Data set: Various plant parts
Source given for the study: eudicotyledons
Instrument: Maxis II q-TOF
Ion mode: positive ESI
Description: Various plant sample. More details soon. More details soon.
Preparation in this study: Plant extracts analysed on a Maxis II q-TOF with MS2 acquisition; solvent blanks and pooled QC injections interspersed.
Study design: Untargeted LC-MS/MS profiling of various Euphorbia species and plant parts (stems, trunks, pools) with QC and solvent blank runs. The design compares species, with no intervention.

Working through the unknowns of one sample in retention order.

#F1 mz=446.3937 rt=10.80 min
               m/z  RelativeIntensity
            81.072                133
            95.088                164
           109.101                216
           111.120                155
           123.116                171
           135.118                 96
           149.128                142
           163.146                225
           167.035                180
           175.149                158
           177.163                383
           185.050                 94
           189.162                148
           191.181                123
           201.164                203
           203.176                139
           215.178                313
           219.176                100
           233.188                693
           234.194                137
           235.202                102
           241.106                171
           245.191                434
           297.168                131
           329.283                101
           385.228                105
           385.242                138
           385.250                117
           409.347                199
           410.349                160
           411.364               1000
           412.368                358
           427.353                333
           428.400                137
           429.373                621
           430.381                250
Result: By mass alone: 109.101 C8H13+. Candidate ion formulas, none certain: C29H52NO2+ (79% of fragment height). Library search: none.

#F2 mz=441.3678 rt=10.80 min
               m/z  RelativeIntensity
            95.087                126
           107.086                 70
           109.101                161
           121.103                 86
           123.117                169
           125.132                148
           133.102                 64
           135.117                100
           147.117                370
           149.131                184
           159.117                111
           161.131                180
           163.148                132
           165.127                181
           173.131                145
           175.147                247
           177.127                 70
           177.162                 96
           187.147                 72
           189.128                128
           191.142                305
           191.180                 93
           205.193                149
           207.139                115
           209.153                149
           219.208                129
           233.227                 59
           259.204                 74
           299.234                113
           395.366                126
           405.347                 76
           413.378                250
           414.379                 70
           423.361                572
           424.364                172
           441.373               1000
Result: C30H49O2+; most likely C30H48O2 as [M+H]+. No structure assigned. Likely class: Prenol lipids. A better scan would help confirm this.
Annotated peaks: 441.373 C30H49O2+ (precursor) | 423.361 C30H47O+ (H2O lost) | 413.378 C29H49O+ (CO lost) | 405.347 C30H45+ (2 H2O lost) | 395.366 C29H47+ (CH2O2 lost) | 299.234 C21H31O+ (C9H18O lost) | 259.204 C18H27O+ (C12H22O lost) | 233.227 C17H29+ | 219.208 C16H27+ | 209.153 C13H21O2+ | 207.139 C13H19O2+ | 205.193 C15H25+ | 191.142 C13H19O+ | 189.128 C13H17O+ | 187.147 C14H19+ | 177.162 C13H21+ | 177.127 C12H17O+ | 173.131 C13H17+ | 165.127 C11H17O+ | 159.117 C12H15+ | 147.117 C11H15+ | 133.102 C10H13+ | 125.132 C9H17+ | 109.101 C8H13+ | 107.086 C8H11+

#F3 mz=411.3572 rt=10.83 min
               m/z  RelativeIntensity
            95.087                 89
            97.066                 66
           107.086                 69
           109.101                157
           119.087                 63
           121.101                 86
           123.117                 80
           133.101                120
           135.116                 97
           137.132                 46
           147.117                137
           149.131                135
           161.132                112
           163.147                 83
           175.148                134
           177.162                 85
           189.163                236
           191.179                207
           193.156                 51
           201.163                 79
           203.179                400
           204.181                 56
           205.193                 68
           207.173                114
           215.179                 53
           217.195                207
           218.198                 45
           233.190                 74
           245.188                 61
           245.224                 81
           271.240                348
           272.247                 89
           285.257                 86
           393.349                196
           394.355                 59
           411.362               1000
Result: C29H47O+; most likely C29H46O as [M+H]+. No structure assigned. Likely class: Prenol lipids.
Ranked candidates for C29H46O [M+H]+: CC1(C)CCC2CCC3(C)C(=CCC4C5(C)CCC(=O)C(C)(C)C5CCC43C)C2C1 (0.15) | CC1CCC2(C)CCC3(C)C(=CCC4C5(C)CCC(=O)C(C)C5CCC43C)C2C1C (0.03) | other (0.82)
Annotated peaks: 411.362 C29H47O+ (precursor) | 393.349 C29H45+ (H2O lost) | 285.257 C21H33+ (C8H14O lost) | 271.240 C20H31+ (C9H16O lost) | 245.224 C18H29+ (C11H18O lost) | 245.188 C17H25O+ (C12H22 lost) | 233.190 C16H25O+ (C13H22 lost) | 217.195 C16H25+ (C13H22O lost) | 215.179 C16H23+ (C13H24O lost) | 207.173 C14H23O+ | 205.193 C15H25+ | 203.179 C15H23+ | 201.163 C15H21+ | 193.156 C13H21O+ | 189.163 C14H21+ | 177.162 C13H21+ | 147.117 C11H15+ | 137.132 C10H17+ | 133.101 C10H13+ | 119.087 C9H11+ | 109.101 C8H13+ | 107.086 C8H11+ | 97.066 C6H9O+ | 95.087 C7H11+

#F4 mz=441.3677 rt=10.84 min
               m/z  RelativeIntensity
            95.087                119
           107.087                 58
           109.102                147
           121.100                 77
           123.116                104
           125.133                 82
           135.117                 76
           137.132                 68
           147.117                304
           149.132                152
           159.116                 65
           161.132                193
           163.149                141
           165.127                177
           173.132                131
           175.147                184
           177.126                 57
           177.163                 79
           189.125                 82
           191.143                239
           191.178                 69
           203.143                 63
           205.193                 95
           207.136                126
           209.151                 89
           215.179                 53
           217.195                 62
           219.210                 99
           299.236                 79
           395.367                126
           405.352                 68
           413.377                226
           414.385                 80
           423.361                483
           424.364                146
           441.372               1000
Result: C30H49O2+; most likely C30H48O2 as [M+H]+. No structure assigned. Likely class: Prenol lipids. A better scan would help confirm this.
Annotated peaks: 441.372 C30H49O2+ (precursor) | 423.361 C30H47O+ (H2O lost) | 413.377 C29H49O+ (CO lost) | 405.352 C30H45+ (2 H2O lost) | 395.367 C29H47+ (CH2O2 lost) | 299.236 C21H31O+ (C9H18O lost) | 219.210 C16H27+ | 217.195 C16H25+ | 215.179 C16H23+ | 209.151 C13H21O2+ | 207.136 C13H19O2+ | 205.193 C15H25+ | 203.143 C14H19O+ | 191.143 C13H19O+ | 189.125 C13H17O+ | 177.163 C13H21+ | 177.126 C12H17O+ | 173.132 C13H17+ | 165.127 C11H17O+ | 159.116 C12H15+ | 147.117 C11H15+ | 137.132 C10H17+ | 125.133 C9H17+ | 109.102 C8H13+ | 107.087 C8H11+ | 95.087 C7H11+

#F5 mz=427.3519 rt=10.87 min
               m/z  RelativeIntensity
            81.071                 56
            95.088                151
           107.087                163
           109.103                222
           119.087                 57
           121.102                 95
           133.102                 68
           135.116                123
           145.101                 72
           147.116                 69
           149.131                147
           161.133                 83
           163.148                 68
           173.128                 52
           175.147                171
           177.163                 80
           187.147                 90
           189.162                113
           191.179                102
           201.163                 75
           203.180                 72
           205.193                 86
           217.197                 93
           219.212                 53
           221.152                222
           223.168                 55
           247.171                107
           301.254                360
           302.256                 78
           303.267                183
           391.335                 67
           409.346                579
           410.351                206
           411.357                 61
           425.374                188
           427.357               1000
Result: Ion formula probably C29H47O2+. A better scan would help confirm this.
Annotated peaks: 427.357 C29H47O2+ (precursor) | 409.346 C29H45O+ (H2O lost) | 391.335 C29H43+ (2 H2O lost) | 303.267 C21H35O+ (C8H12O lost) | 301.254 C21H33O+ (C8H14O lost) | 247.171 C16H23O2+ (C13H24 lost) | 223.168 C14H23O2+ | 221.152 C14H21O2+ | 219.212 C16H27+ | 205.193 C15H25+ | 203.180 C15H23+ | 201.163 C15H21+ | 189.162 C14H21+ | 187.147 C14H19+ | 177.163 C13H21+ | 147.116 C11H15+ | 145.101 C11H13+ | 133.102 C10H13+ | 119.087 C9H11+ | 107.087 C8H11+ | 81.071 C6H9+

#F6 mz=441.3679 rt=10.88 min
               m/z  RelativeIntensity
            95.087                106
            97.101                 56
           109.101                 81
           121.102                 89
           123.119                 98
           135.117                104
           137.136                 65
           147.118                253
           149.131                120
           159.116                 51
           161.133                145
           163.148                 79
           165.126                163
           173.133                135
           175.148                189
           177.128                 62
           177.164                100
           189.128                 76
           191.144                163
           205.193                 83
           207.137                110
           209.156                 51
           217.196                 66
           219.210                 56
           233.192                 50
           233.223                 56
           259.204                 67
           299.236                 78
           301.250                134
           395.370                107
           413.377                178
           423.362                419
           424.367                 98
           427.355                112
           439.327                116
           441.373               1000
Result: The ion is C30H49O2+. A better scan would help confirm this.
Ranked candidates for C30H52O4 [M+H-2H2O]+: Protopanaxatriol, CC(C)=CCCC(C)(O)C1CCC2(C)C1C(O)CC1C3(C)CCC(O)C(C)(C)C3C(O)CC12C (0.30) | other (0.70)
Annotated peaks: 441.373 C30H49O2+ (precursor) | 427.355 C29H47O2+ (CH2 lost) | 423.362 C30H47O+ (H2O lost) | 413.377 C29H49O+ (CO lost) | 395.370 C29H47+ (CH2O2 lost) | 301.250 C21H33O+ (C9H16O lost) | 299.236 C21H31O+ (C9H18O lost) | 259.204 C18H27O+ (C12H22O lost) | 233.223 C17H29+ | 233.192 C16H25O+ | 219.210 C16H27+ | 217.196 C16H25+ | 209.156 C13H21O2+ | 207.137 C13H19O2+ | 205.193 C15H25+ | 191.144 C13H19O+ | 189.128 C13H17O+ | 177.164 C13H21+ | 177.128 C12H17O+ | 173.133 C13H17+ | 165.126 C11H17O+ | 159.116 C12H15+ | 147.118 C11H15+ | 109.101 C8H13+ | 97.101 C7H13+ | 95.087 C7H11+

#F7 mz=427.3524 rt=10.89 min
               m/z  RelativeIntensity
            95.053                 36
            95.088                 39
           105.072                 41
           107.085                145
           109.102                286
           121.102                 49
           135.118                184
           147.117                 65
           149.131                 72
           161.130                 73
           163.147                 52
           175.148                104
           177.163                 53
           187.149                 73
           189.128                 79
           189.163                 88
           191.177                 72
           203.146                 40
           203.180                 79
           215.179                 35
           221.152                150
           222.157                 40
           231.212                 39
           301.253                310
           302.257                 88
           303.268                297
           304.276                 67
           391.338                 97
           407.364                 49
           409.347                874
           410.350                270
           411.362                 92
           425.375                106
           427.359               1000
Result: Ion formula probably C29H47O2+. A better scan would help confirm this.
Annotated peaks: 427.359 C29H47O2+ (precursor) | 409.347 C29H45O+ (H2O lost) | 391.338 C29H43+ (2 H2O lost) | 303.268 C21H35O+ (C8H12O lost) | 301.253 C21H33O+ (C8H14O lost) | 231.212 C17H27+ (C12H20O2 lost) | 221.152 C14H21O2+ | 215.179 C16H23+ | 203.180 C15H23+ | 189.163 C14H21+ | 189.128 C13H17O+ | 187.149 C14H19+ | 177.163 C13H21+ | 147.117 C11H15+ | 109.102 C8H13+ | 107.085 C8H11+

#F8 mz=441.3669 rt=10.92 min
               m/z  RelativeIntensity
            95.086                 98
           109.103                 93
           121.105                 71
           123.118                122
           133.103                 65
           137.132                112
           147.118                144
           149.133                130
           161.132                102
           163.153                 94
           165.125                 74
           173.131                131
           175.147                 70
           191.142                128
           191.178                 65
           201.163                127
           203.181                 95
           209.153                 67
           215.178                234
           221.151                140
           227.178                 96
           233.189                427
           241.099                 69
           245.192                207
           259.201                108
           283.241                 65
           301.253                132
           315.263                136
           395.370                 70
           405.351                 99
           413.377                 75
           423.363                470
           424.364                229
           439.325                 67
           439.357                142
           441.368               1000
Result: The ion is C30H49O2+. A better scan would help confirm this.
Annotated peaks: 441.368 C30H49O2+ (precursor) | 423.363 C30H47O+ (H2O lost) | 413.377 C29H49O+ (CO lost) | 405.351 C30H45+ (2 H2O lost) | 395.370 C29H47+ (CH2O2 lost) | 301.253 C21H33O+ (C9H16O lost) | 283.241 C21H31+ (C9H18O2 lost) | 245.192 C17H25O+ (C13H24O lost) | 233.189 C16H25O+ | 227.178 C17H23+ | 221.151 C14H21O2+ | 215.178 C16H23+ | 209.153 C13H21O2+ | 203.181 C15H23+ | 201.163 C15H21+ | 191.142 C13H19O+ | 173.131 C13H17+ | 147.118 C11H15+ | 137.132 C10H17+ | 109.103 C8H13+ | 95.086 C7H11+

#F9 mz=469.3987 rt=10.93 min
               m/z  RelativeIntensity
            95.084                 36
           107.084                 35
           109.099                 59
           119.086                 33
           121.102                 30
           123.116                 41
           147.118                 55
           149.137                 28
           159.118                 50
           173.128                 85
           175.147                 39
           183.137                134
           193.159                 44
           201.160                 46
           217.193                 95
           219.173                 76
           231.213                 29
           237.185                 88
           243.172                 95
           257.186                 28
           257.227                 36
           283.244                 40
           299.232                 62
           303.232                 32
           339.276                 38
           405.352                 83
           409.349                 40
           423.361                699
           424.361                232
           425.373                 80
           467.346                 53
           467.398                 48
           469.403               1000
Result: Candidate ion formulas, none certain: C27H53N2O4+ (84% of fragment height). Top candidate: [M+H]+ of C27H52N2O4. If C27H53N2O4+: assigned ions: 425.373 C25H49N2O3+, 423.361 C25H47N2O3+, 299.232 C16H31N2O3+, 257.227 C19H29+, 257.186 C13H25N2O3+, 237.185 C15H25O2+, 219.173 C15H23O+, 217.193 C16H25+, 201.160 C10H21N2O2+, 193.159 C13H21O+, 183.137 C11H19O2+, 173.128 C8H17N2O2+, 159.118 C12H15+, 147.118 C11H15+, 119.086 C9H11+, 109.099 C8H13+, 107.084 C8H11+, 95.084 C7H11+. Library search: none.

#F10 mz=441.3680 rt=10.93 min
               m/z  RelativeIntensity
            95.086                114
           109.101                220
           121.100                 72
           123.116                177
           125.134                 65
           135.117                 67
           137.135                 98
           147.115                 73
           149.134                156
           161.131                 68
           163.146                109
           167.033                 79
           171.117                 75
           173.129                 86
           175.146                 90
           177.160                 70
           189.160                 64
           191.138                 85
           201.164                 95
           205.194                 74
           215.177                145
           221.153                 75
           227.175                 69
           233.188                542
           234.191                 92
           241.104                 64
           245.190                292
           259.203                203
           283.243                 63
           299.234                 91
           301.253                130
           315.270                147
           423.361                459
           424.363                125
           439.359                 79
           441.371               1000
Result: C30H49O2+; most likely C30H48O2 as [M+H]+. No structure assigned. A better scan would help confirm this.
Annotated peaks: 441.371 C30H49O2+ (precursor) | 423.361 C30H47O+ (H2O lost) | 315.270 C22H35O+ (C8H14O lost) | 301.253 C21H33O+ (C9H16O lost) | 299.234 C21H31O+ (C9H18O lost) | 283.243 C21H31+ (C9H18O2 lost) | 259.203 C18H27O+ (C12H22O lost) | 245.190 C17H25O+ (C13H24O lost) | 233.188 C16H25O+ | 221.153 C14H21O2+ | 215.177 C16H23+ | 205.194 C15H25+ | 201.164 C15H21+ | 171.117 C13H15+ | 147.115 C11H15+ | 125.134 C9H17+ | 109.101 C8H13+ | 95.086 C7H11+

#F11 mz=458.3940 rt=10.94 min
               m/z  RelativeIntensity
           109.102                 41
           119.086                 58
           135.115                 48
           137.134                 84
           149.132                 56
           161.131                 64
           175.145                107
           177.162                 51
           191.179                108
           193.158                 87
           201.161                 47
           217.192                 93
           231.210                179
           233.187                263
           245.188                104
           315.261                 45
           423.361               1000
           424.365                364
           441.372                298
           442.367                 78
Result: C30H52NO2+; most likely C30H48O2 as [M+NH4]+. No structure assigned. A better scan would help confirm this.
Annotated peaks: 442.367 C29H48NO2+ (CH4 lost) | 441.372 C30H49O2+ (NH3 lost) | 423.361 C30H47O+ (H2O + NH3 lost) | 245.188 C17H25O+ | 233.187 C16H25O+ | 231.210 C17H27+ | 217.192 C16H25+ | 193.158 C13H21O+ | 177.162 C13H21+ | 137.134 C10H17+ | 119.086 C9H11+ | 109.102 C8H13+

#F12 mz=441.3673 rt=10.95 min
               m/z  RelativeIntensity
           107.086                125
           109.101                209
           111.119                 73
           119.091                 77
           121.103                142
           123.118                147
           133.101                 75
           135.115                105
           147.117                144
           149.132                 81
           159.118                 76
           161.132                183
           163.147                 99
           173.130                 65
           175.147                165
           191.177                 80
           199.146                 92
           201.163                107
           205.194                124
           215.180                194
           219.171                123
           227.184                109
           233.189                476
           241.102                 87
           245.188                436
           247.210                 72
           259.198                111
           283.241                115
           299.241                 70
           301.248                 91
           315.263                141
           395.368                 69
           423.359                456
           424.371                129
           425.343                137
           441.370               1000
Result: C30H49O2+; most likely C30H48O2 as [M+H]+. No structure assigned. A better scan would help confirm this.
Annotated peaks: 441.370 C30H49O2+ (precursor) | 425.343 C29H45O2+ (CH4 lost) | 423.359 C30H47O+ (H2O lost) | 395.368 C29H47+ (CH2O2 lost) | 283.241 C21H31+ (C9H18O2 lost) | 245.188 C17H25O+ (C13H24O lost) | 233.189 C16H25O+ | 215.180 C16H23+ | 205.194 C15H25+ | 201.163 C15H21+ | 199.146 C15H19+ | 147.117 C11H15+ | 133.101 C10H13+ | 109.101 C8H13+ | 107.086 C8H11+

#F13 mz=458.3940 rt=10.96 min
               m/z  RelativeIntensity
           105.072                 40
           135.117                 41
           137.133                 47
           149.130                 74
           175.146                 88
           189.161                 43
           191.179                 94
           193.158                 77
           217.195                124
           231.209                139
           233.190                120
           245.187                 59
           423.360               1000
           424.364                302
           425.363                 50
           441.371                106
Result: C30H52NO2+; most likely C30H48O2 as [M+NH4]+. No structure assigned. A better scan would help confirm this.
Annotated peaks: 441.371 C30H49O2+ (NH3 lost) | 423.360 C30H47O+ (H2O + NH3 lost) | 245.187 C17H25O+ | 233.190 C16H25O+ | 231.209 C17H27+ | 217.195 C16H25+ | 193.158 C13H21O+ | 137.133 C10H17+

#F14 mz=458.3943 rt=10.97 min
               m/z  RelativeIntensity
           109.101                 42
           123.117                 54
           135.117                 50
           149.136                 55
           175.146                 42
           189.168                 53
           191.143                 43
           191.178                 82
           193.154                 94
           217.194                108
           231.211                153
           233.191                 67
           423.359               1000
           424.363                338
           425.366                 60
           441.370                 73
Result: C30H52NO2+; most likely C30H48O2 as [M+NH4]+. No structure assigned. A better scan would help confirm this.
Annotated peaks: 441.370 C30H49O2+ (NH3 lost) | 423.359 C30H47O+ (H2O + NH3 lost) | 233.191 C16H25O+ | 231.211 C17H27+ | 217.194 C16H25+ | 191.143 C13H19O+ | 109.101 C8H13+

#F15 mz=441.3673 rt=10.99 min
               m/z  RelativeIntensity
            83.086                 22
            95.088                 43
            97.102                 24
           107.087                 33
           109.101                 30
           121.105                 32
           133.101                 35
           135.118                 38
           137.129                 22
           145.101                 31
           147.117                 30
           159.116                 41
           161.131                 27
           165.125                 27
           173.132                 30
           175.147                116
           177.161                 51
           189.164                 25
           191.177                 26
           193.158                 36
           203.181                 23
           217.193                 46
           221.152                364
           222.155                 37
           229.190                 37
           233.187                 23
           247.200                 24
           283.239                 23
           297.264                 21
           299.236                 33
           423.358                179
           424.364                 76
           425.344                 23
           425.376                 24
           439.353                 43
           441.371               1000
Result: C30H49O2+; most likely C30H48O2 as [M+H]+. No structure assigned.
Annotated peaks: 441.371 C30H49O2+ (precursor) | 425.344 C29H45O2+ (CH4 lost) | 423.358 C30H47O+ (H2O lost) | 299.236 C21H31O+ (C9H18O lost) | 283.239 C21H31+ (C9H18O2 lost) | 233.187 C16H25O+ | 221.152 C14H21O2+ | 217.193 C16H25+ | 203.181 C15H23+ | 193.158 C13H21O+ | 189.164 C14H21+ | 177.161 C13H21+ | 173.132 C13H17+ | 165.125 C11H17O+ | 159.116 C12H15+ | 147.117 C11H15+ | 145.101 C11H13+ | 133.101 C10H13+ | 109.101 C8H13+ | 107.087 C8H11+ | 97.102 C7H13+ | 83.086 C6H11+
